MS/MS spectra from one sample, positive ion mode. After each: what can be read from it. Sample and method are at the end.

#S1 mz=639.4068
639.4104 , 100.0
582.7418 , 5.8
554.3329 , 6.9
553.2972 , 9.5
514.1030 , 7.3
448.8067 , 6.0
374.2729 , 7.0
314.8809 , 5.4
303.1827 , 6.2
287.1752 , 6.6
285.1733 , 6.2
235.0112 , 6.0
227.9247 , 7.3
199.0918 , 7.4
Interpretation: Best ion formula, uncertain: C33H60NaO10+. This ion alone may not settle the call. RT = 387 s

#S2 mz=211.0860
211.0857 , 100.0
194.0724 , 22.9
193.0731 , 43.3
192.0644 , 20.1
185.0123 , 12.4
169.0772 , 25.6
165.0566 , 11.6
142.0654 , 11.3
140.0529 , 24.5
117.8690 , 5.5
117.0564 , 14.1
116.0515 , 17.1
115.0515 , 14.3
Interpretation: C13H11N2O+; most likely C13H10N2O as [M+H]+. No structure assigned. RT = 255 s

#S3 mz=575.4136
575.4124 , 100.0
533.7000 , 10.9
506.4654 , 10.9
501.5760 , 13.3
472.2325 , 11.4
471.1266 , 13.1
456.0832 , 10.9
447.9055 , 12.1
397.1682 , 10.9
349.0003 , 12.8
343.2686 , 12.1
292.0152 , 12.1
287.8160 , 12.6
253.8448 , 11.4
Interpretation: Best ion formula, uncertain: C29H60NaO9+. This ion alone may not settle the call. Much of the strong signal is not assigned to this ion. RT = 420 s

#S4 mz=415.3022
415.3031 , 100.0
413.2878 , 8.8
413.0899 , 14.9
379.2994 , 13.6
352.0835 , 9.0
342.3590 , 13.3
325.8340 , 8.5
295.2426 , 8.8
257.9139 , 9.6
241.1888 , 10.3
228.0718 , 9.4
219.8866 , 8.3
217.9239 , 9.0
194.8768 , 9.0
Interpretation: Best ion formula, uncertain: C21H44NaO6+. This ion alone may not settle the call. RT = 381 s

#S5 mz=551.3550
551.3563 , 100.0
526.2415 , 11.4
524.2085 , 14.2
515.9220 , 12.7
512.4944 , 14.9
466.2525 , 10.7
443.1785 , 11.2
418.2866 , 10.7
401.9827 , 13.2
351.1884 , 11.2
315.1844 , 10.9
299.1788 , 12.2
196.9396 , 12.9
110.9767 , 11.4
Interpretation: Best ion formula, uncertain: C29H52NaO8+. This ion alone may not settle the call. RT = 391 s

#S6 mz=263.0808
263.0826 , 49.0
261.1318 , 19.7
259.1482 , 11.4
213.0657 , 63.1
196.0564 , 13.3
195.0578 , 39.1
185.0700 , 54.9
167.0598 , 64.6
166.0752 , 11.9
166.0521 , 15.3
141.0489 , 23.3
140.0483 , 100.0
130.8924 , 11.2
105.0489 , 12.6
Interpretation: Best ion formula, uncertain: C16H11N2O2+. This scan alone may not settle the call. RT = 315 s

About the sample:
Source given for the study: Homo sapiens
Instrument: maXis
Study design: Skin swabs from two human subjects were collected over a grid of body sites and time points to map molecules across the skin surface. Beauty products, chemical standards, cosmetic ingredients, human cells and microbe extracts were run as references for molecular networking.
Preparation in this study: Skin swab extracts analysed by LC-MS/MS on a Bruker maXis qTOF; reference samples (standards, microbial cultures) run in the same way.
Sample: medium: LB
Dataset: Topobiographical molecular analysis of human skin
